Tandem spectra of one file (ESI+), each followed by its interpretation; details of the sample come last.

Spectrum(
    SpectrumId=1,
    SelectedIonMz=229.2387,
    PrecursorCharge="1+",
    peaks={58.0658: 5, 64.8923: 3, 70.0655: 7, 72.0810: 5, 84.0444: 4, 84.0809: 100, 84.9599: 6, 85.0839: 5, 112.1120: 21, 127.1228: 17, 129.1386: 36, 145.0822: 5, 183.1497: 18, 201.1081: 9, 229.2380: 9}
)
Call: Likely formula C12H28N4 ([M+H]+, ion C12H29N4+). RT = 0.2 min.
Peak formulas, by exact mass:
  58.0658 C3H8N+
  70.0655 C4H8N+
  72.0810 C4H10N+
  84.0809 C5H10N+
  112.1120 C7H14N+
  127.1228 C7H15N2+
  129.1386 C7H17N2+
  229.2380 C12H29N4+ precursor
Possible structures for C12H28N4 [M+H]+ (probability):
  48% CC=NCCCNCCCCNCCCN
  52% none of these

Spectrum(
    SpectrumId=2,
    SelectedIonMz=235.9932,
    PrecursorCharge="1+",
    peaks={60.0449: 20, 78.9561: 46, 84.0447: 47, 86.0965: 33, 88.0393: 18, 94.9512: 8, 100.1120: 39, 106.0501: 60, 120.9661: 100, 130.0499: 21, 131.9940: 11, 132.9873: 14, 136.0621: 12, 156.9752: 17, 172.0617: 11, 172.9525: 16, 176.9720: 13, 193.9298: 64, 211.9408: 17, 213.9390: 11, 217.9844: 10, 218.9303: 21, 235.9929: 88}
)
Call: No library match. No formula scored well. RT = 0.3 min

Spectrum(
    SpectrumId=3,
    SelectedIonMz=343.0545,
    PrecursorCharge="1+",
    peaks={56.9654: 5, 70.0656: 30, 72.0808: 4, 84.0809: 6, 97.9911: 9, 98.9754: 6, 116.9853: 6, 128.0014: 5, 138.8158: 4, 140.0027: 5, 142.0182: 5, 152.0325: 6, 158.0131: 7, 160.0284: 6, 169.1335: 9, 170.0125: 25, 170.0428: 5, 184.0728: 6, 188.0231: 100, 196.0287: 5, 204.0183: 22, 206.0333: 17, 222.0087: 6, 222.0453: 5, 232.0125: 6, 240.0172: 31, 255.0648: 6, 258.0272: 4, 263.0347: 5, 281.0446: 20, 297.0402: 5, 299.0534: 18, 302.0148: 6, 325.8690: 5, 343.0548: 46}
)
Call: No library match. No formula scored well. By mass alone: 84.0809 C5H10N+, 70.0656 C4H8N+. RT = 0.3 min

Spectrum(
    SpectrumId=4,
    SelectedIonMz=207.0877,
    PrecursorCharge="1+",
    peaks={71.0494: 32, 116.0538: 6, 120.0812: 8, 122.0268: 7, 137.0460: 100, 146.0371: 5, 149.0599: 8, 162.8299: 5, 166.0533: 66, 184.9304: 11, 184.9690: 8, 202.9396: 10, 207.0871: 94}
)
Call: Likely formula C9H10N4O2 ([M+H]+, ion C9H11N4O2+). This scan alone may not settle the call. RT = 0.5 min.
Peak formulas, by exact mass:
  71.0494 C4H7O+
  120.0812 C8H10N+ (CHN3O2 lost)
  137.0460 C5H5N4O+ (C4H6O lost)
  207.0871 C9H11N4O2+ precursor

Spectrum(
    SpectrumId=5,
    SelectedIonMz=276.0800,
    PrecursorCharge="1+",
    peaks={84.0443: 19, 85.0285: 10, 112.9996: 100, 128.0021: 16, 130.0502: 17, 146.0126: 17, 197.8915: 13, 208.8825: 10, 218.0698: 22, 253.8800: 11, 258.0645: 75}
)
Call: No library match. No formula scored well. By mass alone: 85.0285 C4H5O2+, 84.0443 C4H6NO+. RT = 0.5 min

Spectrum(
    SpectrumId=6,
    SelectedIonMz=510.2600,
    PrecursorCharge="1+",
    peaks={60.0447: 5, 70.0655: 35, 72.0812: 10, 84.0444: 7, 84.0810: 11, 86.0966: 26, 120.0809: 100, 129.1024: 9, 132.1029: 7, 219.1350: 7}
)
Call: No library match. Ranked ion formulas (unconfirmed): C28H36N3O6+, score 0.57. If right, neutral C28H35N3O6, [M+H]+. Under C28H36N3O6+: fragment formulas: 219.1350 C9H19N2O4+, 132.1029 C6H14NO2+, 129.1024 C6H13N2O+, 120.0809 C8H10N+, 86.0966 C5H12N+, 84.0810 C5H10N+, 84.0444 C4H6NO+, 72.0812 C4H10N+, 70.0655 C4H8N+, 60.0447 C2H6NO+. RT = 3.1 min

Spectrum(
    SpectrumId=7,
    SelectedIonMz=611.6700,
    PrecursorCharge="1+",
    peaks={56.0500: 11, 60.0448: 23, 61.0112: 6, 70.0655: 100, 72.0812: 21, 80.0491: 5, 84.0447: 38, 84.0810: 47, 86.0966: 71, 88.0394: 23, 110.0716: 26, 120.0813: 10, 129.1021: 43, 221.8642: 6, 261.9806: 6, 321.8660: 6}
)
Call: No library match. No formula scored well. By mass alone: 129.1021 C6H13N2O+, 120.0813 C8H10N+, 110.0716 C5H8N3+, 88.0394 C3H6NO2+, 86.0966 C5H12N+, 84.0810 C5H10N+, 84.0447 C4H6NO+, 80.0491 C5H6N+, 72.0812 C4H10N+, 70.0655 C4H8N+, 60.0448 C2H6NO+, 56.0500 C3H6N+. RT = 3.3 min

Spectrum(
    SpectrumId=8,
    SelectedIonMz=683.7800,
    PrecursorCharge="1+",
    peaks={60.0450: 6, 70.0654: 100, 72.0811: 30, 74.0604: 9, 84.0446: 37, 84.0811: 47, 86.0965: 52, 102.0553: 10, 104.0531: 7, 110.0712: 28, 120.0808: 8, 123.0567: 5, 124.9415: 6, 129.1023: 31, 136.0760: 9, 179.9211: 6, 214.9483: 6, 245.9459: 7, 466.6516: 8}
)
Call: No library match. No formula scored well. By mass alone: 136.0760 C8H10NO+, 129.1023 C6H13N2O+, 120.0808 C8H10N+, 110.0712 C5H8N3+, 102.0553 C4H8NO2+, 86.0965 C5H12N+, 84.0811 C5H10N+, 84.0446 C4H6NO+, 74.0604 C3H8NO+, 72.0811 C4H10N+, 70.0654 C4H8N+, 60.0450 C2H6NO+. RT = 3.3 min

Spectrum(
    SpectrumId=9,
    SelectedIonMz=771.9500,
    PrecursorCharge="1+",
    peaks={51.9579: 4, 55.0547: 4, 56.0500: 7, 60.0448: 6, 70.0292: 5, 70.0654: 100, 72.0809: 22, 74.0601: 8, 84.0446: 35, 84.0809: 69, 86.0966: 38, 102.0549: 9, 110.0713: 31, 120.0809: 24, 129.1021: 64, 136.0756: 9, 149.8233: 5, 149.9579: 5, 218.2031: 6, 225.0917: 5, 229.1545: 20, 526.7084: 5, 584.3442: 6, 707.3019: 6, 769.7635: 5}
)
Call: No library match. No formula scored well. By mass alone: 136.0756 C8H10NO+, 129.1021 C6H13N2O+, 120.0809 C8H10N+, 110.0713 C5H8N3+, 102.0549 C4H8NO2+, 86.0966 C5H12N+, 84.0809 C5H10N+, 84.0446 C4H6NO+, 74.0601 C3H8NO+, 72.0809 C4H10N+, 70.0654 C4H8N+, 70.0292 C3H4NO+, 60.0448 C2H6NO+, 56.0500 C3H6N+. RT = 3.4 min

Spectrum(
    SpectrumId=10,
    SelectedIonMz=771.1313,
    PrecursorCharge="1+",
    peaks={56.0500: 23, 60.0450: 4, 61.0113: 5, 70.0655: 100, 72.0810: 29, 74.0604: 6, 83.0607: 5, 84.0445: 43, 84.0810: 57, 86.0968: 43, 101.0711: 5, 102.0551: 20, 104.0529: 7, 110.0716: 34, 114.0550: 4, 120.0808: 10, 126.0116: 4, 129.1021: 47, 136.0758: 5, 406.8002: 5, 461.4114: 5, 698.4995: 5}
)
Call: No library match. No formula scored well. By mass alone: 136.0758 C8H10NO+, 129.1021 C6H13N2O+, 120.0808 C8H10N+, 110.0716 C5H8N3+, 102.0551 C4H8NO2+, 86.0968 C5H12N+, 84.0810 C5H10N+, 84.0445 C4H6NO+, 74.0604 C3H8NO+, 72.0810 C4H10N+, 70.0655 C4H8N+, 56.0500 C3H6N+. RT = 3.4 min

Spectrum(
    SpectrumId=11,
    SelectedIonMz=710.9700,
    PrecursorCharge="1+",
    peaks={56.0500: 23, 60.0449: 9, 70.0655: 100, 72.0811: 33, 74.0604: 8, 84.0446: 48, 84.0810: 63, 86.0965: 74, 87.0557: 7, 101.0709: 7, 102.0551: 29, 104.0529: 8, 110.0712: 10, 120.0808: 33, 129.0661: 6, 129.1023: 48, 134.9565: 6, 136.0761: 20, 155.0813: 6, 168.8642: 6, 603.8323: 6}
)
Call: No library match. No formula scored well. By mass alone: 155.0813 C7H11N2O2+, 136.0761 C8H10NO+, 129.1023 C6H13N2O+, 129.0661 C5H9N2O2+, 120.0808 C8H10N+, 110.0712 C5H8N3+, 102.0551 C4H8NO2+, 101.0709 C4H9N2O+, 87.0557 C3H7N2O+, 86.0965 C5H12N+, 84.0810 C5H10N+, 84.0446 C4H6NO+, 74.0604 C3H8NO+, 72.0811 C4H10N+, 70.0655 C4H8N+, 60.0449 C2H6NO+, 56.0500 C3H6N+. RT = 3.8 min

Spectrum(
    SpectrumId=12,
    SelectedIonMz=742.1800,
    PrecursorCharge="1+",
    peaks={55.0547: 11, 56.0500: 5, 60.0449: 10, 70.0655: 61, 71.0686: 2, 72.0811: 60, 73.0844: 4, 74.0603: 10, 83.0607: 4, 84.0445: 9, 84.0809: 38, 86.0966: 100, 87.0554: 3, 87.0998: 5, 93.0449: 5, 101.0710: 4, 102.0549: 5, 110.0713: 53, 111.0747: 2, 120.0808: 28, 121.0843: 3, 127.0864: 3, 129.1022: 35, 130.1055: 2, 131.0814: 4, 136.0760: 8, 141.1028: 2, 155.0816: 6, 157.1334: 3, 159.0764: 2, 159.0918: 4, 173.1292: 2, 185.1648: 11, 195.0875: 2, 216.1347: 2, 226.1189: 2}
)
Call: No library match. No formula scored well. By mass alone: 155.0816 C7H11N2O2+, 136.0760 C8H10NO+, 129.1022 C6H13N2O+, 120.0808 C8H10N+, 110.0713 C5H8N3+, 86.0966 C5H12N+, 84.0809 C5H10N+, 84.0445 C4H6NO+, 74.0603 C3H8NO+, 72.0811 C4H10N+, 70.0655 C4H8N+, 60.0449 C2H6NO+, 55.0547 C4H7+. RT = 4.5 min

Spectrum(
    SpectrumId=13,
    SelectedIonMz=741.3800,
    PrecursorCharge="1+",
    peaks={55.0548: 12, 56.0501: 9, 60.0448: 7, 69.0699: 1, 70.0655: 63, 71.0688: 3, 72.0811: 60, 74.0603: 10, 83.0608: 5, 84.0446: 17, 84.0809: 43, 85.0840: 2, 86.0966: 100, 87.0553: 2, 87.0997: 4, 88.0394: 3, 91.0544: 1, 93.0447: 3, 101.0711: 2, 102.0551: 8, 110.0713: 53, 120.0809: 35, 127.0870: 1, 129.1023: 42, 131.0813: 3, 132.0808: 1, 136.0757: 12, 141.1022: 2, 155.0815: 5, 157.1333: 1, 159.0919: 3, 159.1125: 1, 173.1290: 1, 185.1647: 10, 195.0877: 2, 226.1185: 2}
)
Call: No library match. No formula scored well. By mass alone: 155.0815 C7H11N2O2+, 136.0757 C8H10NO+, 129.1023 C6H13N2O+, 120.0809 C8H10N+, 110.0713 C5H8N3+, 102.0551 C4H8NO2+, 86.0966 C5H12N+, 84.0809 C5H10N+, 84.0446 C4H6NO+, 74.0603 C3H8NO+, 72.0811 C4H10N+, 70.0655 C4H8N+, 60.0448 C2H6NO+, 56.0501 C3H6N+, 55.0548 C4H7+. RT = 4.5 min

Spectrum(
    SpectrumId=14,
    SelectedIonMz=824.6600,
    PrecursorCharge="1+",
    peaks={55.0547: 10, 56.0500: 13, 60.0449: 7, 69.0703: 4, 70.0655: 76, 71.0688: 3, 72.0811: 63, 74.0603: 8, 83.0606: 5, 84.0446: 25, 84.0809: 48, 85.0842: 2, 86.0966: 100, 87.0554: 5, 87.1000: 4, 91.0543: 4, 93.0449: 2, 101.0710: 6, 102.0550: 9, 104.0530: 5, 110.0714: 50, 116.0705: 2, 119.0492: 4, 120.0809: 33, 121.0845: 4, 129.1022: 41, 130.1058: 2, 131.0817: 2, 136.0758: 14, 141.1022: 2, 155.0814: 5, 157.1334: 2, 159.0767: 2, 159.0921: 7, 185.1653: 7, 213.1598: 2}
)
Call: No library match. No formula scored well. By mass alone: 159.0921 C10H11N2+, 136.0758 C8H10NO+, 129.1022 C6H13N2O+, 120.0809 C8H10N+, 110.0714 C5H8N3+, 102.0550 C4H8NO2+, 101.0710 C4H9N2O+, 86.0966 C5H12N+, 84.0809 C5H10N+, 84.0446 C4H6NO+, 83.0606 C4H7N2+, 74.0603 C3H8NO+, 72.0811 C4H10N+, 70.0655 C4H8N+, 60.0449 C2H6NO+, 56.0500 C3H6N+, 55.0547 C4H7+. RT = 4.5 min

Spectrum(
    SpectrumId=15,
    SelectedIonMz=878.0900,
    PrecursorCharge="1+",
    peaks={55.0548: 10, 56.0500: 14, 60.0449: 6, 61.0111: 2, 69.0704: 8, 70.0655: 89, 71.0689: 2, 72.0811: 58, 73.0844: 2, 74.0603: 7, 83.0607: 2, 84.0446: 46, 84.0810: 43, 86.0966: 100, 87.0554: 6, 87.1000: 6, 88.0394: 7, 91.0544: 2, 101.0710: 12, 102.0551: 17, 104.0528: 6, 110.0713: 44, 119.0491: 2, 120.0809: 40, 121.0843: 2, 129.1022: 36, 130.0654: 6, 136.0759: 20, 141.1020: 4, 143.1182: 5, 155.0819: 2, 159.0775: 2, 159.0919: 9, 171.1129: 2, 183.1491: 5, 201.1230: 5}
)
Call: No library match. No formula scored well. By mass alone: 159.0919 C10H11N2+, 143.1182 C7H15N2O+, 136.0759 C8H10NO+, 130.0654 C9H8N+, 129.1022 C6H13N2O+, 120.0809 C8H10N+, 110.0713 C5H8N3+, 102.0551 C4H8NO2+, 101.0710 C4H9N2O+, 88.0394 C3H6NO2+, 87.0554 C3H7N2O+, 86.0966 C5H12N+, 84.0810 C5H10N+, 84.0446 C4H6NO+, 74.0603 C3H8NO+, 72.0811 C4H10N+, 70.0655 C4H8N+, 69.0704 C5H9+, 60.0449 C2H6NO+, 56.0500 C3H6N+, 55.0548 C4H7+. RT = 4.6 min

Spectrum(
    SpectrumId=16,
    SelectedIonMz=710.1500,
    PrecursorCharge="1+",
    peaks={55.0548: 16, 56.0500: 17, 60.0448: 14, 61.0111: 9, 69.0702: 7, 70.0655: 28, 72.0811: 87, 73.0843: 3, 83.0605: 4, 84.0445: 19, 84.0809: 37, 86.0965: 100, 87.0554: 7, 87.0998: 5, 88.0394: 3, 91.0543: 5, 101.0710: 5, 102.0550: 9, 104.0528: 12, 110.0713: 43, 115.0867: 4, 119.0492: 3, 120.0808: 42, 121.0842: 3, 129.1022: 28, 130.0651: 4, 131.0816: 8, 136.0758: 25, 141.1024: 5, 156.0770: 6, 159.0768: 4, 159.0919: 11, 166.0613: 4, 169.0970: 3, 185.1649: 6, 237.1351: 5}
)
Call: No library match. No formula scored well. By mass alone: 159.0919 C10H11N2+, 156.0770 C6H10N3O2+, 136.0758 C8H10NO+, 131.0816 C5H11N2O2+, 129.1022 C6H13N2O+, 120.0808 C8H10N+, 110.0713 C5H8N3+, 102.0550 C4H8NO2+, 101.0710 C4H9N2O+, 87.0554 C3H7N2O+, 86.0965 C5H12N+, 84.0809 C5H10N+, 84.0445 C4H6NO+, 72.0811 C4H10N+, 70.0655 C4H8N+, 69.0702 C5H9+, 60.0448 C2H6NO+, 56.0500 C3H6N+, 55.0548 C4H7+. RT = 4.7 min

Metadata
Source: Mus musculus
Instrument: Q Exactive
Preparation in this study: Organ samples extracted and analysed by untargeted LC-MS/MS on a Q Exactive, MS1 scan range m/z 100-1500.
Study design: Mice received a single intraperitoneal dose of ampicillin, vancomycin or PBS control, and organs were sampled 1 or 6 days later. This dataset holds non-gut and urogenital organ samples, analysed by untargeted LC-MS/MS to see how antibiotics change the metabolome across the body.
Sex: female
Material: brain
Data set: ABX 3D Mouse Plates 22-28
MassIVE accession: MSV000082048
